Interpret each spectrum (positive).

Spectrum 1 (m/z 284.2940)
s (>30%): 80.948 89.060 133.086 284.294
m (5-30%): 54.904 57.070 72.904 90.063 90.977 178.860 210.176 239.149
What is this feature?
Tentative composition C18H38NO+. Some main peaks are unassigned, so the spectrum may be mixed. RT = 539 s

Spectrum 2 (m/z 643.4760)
s (>30%): 643.475 [C34H68NaO9+ (precursor)]
w (<5%): 57.071 [C4H9+] 59.050 [C3H7O+] 85.101 [C6H13+] 89.060 156.915 157.205 299.166 331.173 525.867
Identity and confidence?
Tentative composition C34H68NaO9+. Another ion of the same compound would help confirm this. RT = 543 s

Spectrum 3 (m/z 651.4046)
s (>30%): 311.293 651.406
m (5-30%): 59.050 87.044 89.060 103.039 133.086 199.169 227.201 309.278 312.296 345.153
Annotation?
By mass alone: 103.039 C4H7O3+, 89.060 C4H9O2+, 87.044 C4H7O2+, 59.050 C3H7O+. RT = 507 s

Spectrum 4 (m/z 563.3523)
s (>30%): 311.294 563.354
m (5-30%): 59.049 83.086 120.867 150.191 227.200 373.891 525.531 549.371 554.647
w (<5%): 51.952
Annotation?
Formula candidates: C27H51N2O10+, score 0.20. By mass alone: 83.086 C6H11+, 59.049 C3H7O+. RT = 510 s

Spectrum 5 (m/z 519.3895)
s (>30%): 59.050 [C3H7O+] 311.294 [C20H39O2+]
m (5-30%): 57.070 [C4H9+] 89.060 117.091 [C6H13O2+] 312.298
w (<5%): 115.112 [C7H15O+] 173.153 [C10H21O2+]
Annotation?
Tentatively CCCCCCCCCCCCCCCCCC(=O)OCCOCCOCCOCCOCC(=O)O or a related isomer (C28H54O8, [M+H]+). Another ion of the same compound would help confirm this. RT = 510 s

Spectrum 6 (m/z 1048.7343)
s (>30%): 171.138 [C10H19O2+] 227.200 [C14H27O2+]
m (5-30%): 57.070 [C4H9+] 89.060 [C4H9O2+] 133.086
w (<5%): 87.044 [C4H7O2+]
What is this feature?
C52H106NO19+; most likely C52H102O19 as [M+NH4]+. No structure assigned. RT = 492 s.
Chance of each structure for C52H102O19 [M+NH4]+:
  CCCCCCCCCCCC(=O)OCCOCCOCCOCCOCCOCCOCCOCCOCCOCCOCCOCCOCCOCCOCCOCCOC(=O)CCCCCCC (in silico), p=19%
  none of these, p=81%

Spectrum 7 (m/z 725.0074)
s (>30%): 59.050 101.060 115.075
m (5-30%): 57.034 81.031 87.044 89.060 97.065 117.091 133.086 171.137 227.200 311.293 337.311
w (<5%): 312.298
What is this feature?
By mass alone: 117.091 C6H13O2+, 115.075 C6H11O2+, 101.060 C5H9O2+, 97.065 C6H9O+, 89.060 C4H9O2+, 87.044 C4H7O2+, 59.050 C3H7O+, 57.034 C3H5O+. Possible markers: 89.060 (polyethylene glycol unit). RT = 512 s

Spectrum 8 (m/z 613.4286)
s (>30%): 613.429 [C32H62NaO9+ (precursor)]
m (5-30%): 59.049 [C3H7O+] 87.044 [C4H7O2+] 89.060 133.085 227.201 [C14H27O2+] 311.294 [C20H39O2+]
w (<5%): 57.070 [C4H9+] 67.054 [C5H7+] 71.086 [C5H11+] 73.065 [C4H9O+] 83.086 [C6H11+] 85.101 [C6H13+] 93.070 [C7H9+] 95.085 [C7H11+] 101.060 [C5H9O2+] 115.026 117.091 [C6H13O2+] 177.113 188.106 283.261 297.278 [C19H37O2+] 298.281 523.344 564.545
Best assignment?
Tentative composition C32H62NaO9+. Another ion of the same compound would help confirm this. RT = 489 s

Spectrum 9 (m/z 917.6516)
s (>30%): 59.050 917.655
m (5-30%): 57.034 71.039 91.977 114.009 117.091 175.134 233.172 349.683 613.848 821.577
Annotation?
By mass alone: 117.091 C6H13O2+, 59.050 C3H7O+, 57.034 C3H5O+. RT = 570 s

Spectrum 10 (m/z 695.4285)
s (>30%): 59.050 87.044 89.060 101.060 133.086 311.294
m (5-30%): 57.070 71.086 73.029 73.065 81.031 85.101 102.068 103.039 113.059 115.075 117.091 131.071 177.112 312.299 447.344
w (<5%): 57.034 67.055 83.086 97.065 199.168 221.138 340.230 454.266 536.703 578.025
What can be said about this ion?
By mass alone: 131.071 C6H11O3+, 117.091 C6H13O2+, 115.075 C6H11O2+, 113.059 C6H9O2+, 103.039 C4H7O3+, 101.060 C5H9O2+, 89.060 C4H9O2+, 87.044 C4H7O2+, 85.101 C6H13+, 73.065 C4H9O+, 73.029 C3H5O2+, 71.086 C5H11+, 59.050 C3H7O+, 57.070 C4H9+. Possible markers: 89.060 (polyethylene glycol unit). RT = 508 s

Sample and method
Sample origin: Homo sapiens
Instrument: Q Exactive
Study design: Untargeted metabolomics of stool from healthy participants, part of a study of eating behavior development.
Material: stool
Extract: ethanol-water (9:1)
Clinical group: healthy
Method: C18 RP-UHPLC, Q Exactive, positive mode
Data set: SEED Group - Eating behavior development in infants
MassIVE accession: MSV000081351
